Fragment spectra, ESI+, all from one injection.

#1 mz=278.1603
57.0340 (0.154)(C3H5O+) 69.0703 (0.150)(C5H9+) 80.9481 (0.160) 81.0701 (0.146)(C6H9+) 97.0649 (0.711)(C6H9O+) 101.0598 (0.167)(C5H9O2+) 115.0755 (1.000)(C6H11O2+) 121.0649 (0.213)(C8H9O+) 125.0598 (0.149)(C7H9O2+) 149.0235 (0.483)(C8H5O3+) 167.0706 (0.230)(C9H11O3+) 171.1257 (0.109) 185.0812 (0.190)(C9H13O4+) 243.1229 (0.199)(C12H19O5+)
Identity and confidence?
Ion formula probably C12H24NO6+. (p = 0.72). tR 2.4 min.

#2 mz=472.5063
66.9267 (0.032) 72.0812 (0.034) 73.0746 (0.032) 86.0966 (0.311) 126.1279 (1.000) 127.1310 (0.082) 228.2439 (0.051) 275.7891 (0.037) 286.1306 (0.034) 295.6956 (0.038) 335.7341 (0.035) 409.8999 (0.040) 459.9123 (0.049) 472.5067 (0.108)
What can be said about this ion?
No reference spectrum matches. No formula scored well. By mass alone: 126.1279 C8H16N+, 86.0966 C5H12N+. Possible markers: 86.0966 (leucine or isoleucine immonium). tR 2.7 min.

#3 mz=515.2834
126.0221 (0.307) 159.1170 (0.030) 269.1363 (1.000)(C12H22NaO5+) 270.1396 (0.123) 319.2426 (0.027) 337.2530 (0.040) 355.2636 (0.022)
What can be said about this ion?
Ion C24H44NaO10+, likely [2M+Na]+ of C12H22O5; structure open. This ion alone may not settle the call. (p = 0.87). tR 3.2 min.

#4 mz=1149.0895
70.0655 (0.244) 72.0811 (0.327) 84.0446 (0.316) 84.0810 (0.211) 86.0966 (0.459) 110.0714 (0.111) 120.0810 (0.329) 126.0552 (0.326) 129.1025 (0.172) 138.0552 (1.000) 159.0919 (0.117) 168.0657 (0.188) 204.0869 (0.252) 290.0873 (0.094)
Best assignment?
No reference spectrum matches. No formula scored well. By mass alone: 168.0657 C8H10NO3+, 159.0919 C10H11N2+, 138.0552 C7H8NO2+, 129.1025 C6H13N2O+, 126.0552 C6H8NO2+, 120.0810 C8H10N+, 110.0714 C5H8N3+, 86.0966 C5H12N+, 84.0810 C5H10N+, 84.0446 C4H6NO+, 72.0811 C4H10N+, 70.0655 C4H8N+. Possible markers: 120.0810 (phenylalanine immonium), 86.0966 (leucine or isoleucine immonium), 84.0810 (lysine or pipecolate immonium). tR 4.0 min.

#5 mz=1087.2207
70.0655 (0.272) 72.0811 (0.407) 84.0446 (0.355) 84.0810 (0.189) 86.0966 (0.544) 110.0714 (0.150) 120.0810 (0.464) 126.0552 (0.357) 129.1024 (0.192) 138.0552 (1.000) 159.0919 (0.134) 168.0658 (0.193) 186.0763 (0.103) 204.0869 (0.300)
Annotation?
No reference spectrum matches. No formula scored well. By mass alone: 168.0658 C8H10NO3+, 159.0919 C10H11N2+, 138.0552 C7H8NO2+, 129.1024 C6H13N2O+, 126.0552 C6H8NO2+, 120.0810 C8H10N+, 110.0714 C5H8N3+, 86.0966 C5H12N+, 84.0810 C5H10N+, 84.0446 C4H6NO+, 72.0811 C4H10N+, 70.0655 C4H8N+. Possible markers: 120.0810 (phenylalanine immonium), 110.0714 (histidine immonium), 86.0966 (leucine or isoleucine immonium). tR 4.0 min.

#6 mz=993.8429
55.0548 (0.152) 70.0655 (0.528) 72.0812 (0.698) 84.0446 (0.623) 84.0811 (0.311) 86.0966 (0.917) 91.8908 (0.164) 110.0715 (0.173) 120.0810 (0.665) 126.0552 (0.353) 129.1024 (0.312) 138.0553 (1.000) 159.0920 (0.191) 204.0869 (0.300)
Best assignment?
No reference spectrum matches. No formula scored well. By mass alone: 159.0920 C10H11N2+, 138.0553 C7H8NO2+, 129.1024 C6H13N2O+, 126.0552 C6H8NO2+, 120.0810 C8H10N+, 110.0715 C5H8N3+, 86.0966 C5H12N+, 84.0811 C5H10N+, 84.0446 C4H6NO+, 72.0812 C4H10N+, 70.0655 C4H8N+, 55.0548 C4H7+. Possible markers: 159.0920 (tryptophan immonium), 120.0810 (phenylalanine immonium), 110.0715 (histidine immonium). tR 4.1 min.

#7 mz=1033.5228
56.0501 (0.134)(C3H6N+) 70.0655 (0.347)(C4H8N+) 72.0812 (0.643)(C4H10N+) 84.0446 (0.409)(C4H6NO+) 84.0810 (0.206)(C5H10N+) 86.0966 (0.754)(C5H12N+) 110.0716 (0.149)(C5H8N3+) 120.0810 (0.685)(C8H10N+) 126.0552 (0.401)(C6H8NO2+) 129.1024 (0.188)(C6H13N2O+) 138.0552 (1.000)(C7H8NO2+) 159.0920 (0.143)(C10H11N2+) 168.0657 (0.209)(C8H10NO3+) 204.0869 (0.407)(C8H14NO5+)
What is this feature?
Ion formula probably C48H69N14O12+. (p = 0.67). tR 4.1 min.
Ranked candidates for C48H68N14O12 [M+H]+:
- NC(=O)CCC1NC(=O)C(Cc2ccccc2)NC(=O)C(Cc2ccc(O)cc2)NC(=O)CCCCCC(C(=O)N2CCCC2C(=O)NC(CCCN=C(N)N)C(=O)NCC(N)=O)NC(=O)C(CC(N)=O)NC1=O 0.43
- not listed 0.57

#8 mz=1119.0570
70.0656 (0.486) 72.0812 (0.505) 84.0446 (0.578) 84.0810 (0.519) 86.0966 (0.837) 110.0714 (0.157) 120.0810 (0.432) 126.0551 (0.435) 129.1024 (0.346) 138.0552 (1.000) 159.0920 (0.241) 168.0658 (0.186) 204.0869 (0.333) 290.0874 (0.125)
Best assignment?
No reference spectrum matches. No formula scored well. By mass alone: 168.0658 C8H10NO3+, 159.0920 C10H11N2+, 138.0552 C7H8NO2+, 129.1024 C6H13N2O+, 126.0551 C6H8NO2+, 120.0810 C8H10N+, 110.0714 C5H8N3+, 86.0966 C5H12N+, 84.0810 C5H10N+, 84.0446 C4H6NO+, 72.0812 C4H10N+, 70.0656 C4H8N+. Possible markers: 159.0920 (tryptophan immonium), 120.0810 (phenylalanine immonium), 110.0714 (histidine immonium). tR 4.2 min.

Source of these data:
Sample origin: Mus musculus
Instrument: Q Exactive
Preparation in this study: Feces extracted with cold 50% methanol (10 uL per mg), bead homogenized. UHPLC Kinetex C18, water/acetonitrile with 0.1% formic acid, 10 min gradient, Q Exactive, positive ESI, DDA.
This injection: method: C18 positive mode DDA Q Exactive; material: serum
Project: Maternal Infant Mouse Antibiotics
Accession: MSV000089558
